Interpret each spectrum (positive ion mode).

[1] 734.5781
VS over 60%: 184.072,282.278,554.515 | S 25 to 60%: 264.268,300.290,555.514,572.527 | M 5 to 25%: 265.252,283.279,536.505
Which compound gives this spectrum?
Mass differences fit C6H10O5 to 572.527, C6H12O6 to 554.515. Retention time: 9.9 min.

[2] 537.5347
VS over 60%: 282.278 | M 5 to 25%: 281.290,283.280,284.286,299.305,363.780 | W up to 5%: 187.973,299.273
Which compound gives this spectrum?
Tentatively N-[2-(hexadecanoylamino)ethyl]hexadecanamide, CCCCCCCCCCCCCCCC(=O)NCCNC(=O)CCCCCCCCCCCCCCC or a related isomer (C34H68N2O2, [M+H]+). This scan alone may not settle the call. Confidence 0.59. Retention time: 10.1 min.
Fragment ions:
282.278: C18H36NO+
299.305: C18H39N2O+
Chance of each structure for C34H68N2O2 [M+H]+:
N-[2-(hexadecanoylamino)ethyl]hexadecanamide, CCCCCCCCCCCCCCCC(=O)NCCNC(=O)CCCCCCCCCCCCCCC (0.59)
none of these (0.41)

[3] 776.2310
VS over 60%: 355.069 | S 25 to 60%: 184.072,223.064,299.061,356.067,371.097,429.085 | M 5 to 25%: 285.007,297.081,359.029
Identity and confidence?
Reads as siloxane background ion. Confidence 0.95. Retention time: 10.2 min.

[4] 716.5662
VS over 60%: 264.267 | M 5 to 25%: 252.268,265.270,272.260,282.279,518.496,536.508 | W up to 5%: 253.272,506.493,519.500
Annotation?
Probably HexCer 34:1;O3, C40H77NO9, as [M+H]+. Confidence 0.72. Retention time: 10.3 min.
Fragment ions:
252.268: C17H34N+
264.267: C18H34N+
282.279: C18H36NO+
506.493: C33H64NO2+
518.496: C34H64NO2+

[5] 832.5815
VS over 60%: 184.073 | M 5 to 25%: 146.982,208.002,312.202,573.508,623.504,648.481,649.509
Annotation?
Best ion formula, uncertain: C46H84NNaO8P+. Class: Glycerophospholipids. Confidence 0.61. Retention time: 10.4 min.
Fragment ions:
146.982: C2H5NaO4P+

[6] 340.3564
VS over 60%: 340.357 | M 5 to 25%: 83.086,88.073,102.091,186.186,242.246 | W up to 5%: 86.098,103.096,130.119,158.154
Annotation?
[M+H]+ of C22H45NO; probably amylamine-C17:0, CCCCCCCCCCCCCCCCC(=O)NCCCCC or a near isomer. Class: Fatty Acyls. Confidence 0.74. Retention time: 10.4 min.
Fragment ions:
83.086: C6H11+
102.091: C5H12NO+
158.154: C9H20NO+
186.186: C11H24NO+
242.246: C15H32NO+ loss of C7H14
340.357: C22H46NO+ precursor
Chance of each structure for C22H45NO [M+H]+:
Docosanamide, CCCCCCCCCCCCCCCCCCCCCC(N)=O (0.06)
amylamine-C17:0, CCCCCCCCCCCCCCCCC(=O)NCCCCC (0.05)
N-methylhenicosanamide, CCCCCCCCCCCCCCCCCCCCC(=O)NC (0.04)
N,N-dimethylicosanamide, CCCCCCCCCCCCCCCCCCCC(=O)N(C)C (0.03)
none of these (0.82)

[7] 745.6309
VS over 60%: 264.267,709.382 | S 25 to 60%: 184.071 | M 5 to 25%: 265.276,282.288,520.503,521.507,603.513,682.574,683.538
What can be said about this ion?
Best ion formula, uncertain: C42H85N2O8+. Much of the strong signal is not assigned to this ion. Retention time: 10.6 min.

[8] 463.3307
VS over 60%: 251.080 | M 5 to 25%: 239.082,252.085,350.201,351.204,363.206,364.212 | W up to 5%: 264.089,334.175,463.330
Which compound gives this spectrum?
C30H43N2O2+; most likely C30H42N2O2 as [M+H]+. No structure assigned. Class: Anthracenes. Confidence 0.91. Retention time: 10.7 min.
Fragment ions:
239.082: C14H11N2O2+
251.080: C15H11N2O2+
351.204: C22H27N2O2+
363.206: C23H27N2O2+
463.330: C30H43N2O2+ precursor
Chance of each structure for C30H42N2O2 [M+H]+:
1,4-bis(2-ethylhexylamino)anthracene-9,10-dione, CCCCC(CC)CNc1ccc(NCC(CC)CCCC)c2c1C(=O)c1ccccc1C2=O (0.18)
1,4-bis(octylamino)anthracene-9,10-dione, CCCCCCCCNc1ccc(NCCCCCCCC)c2c1C(=O)c1ccccc1C2=O (0.15)
none of these (0.67)

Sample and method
Organism or sample type: Mus musculus
MS platform: maXis
Preparation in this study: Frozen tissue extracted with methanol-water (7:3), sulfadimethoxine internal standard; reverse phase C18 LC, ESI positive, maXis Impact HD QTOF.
Material: gall bladder
Treatment: gavage of Glycocholic acid
Method: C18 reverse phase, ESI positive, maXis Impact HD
Extract: methanol-water (7:3)
Health: healthy
Background: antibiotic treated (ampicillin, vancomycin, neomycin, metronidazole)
Data set: Antibiotic Mice All Tissue
Keywords: Antibiotics, Bile Acids, Mice tissue
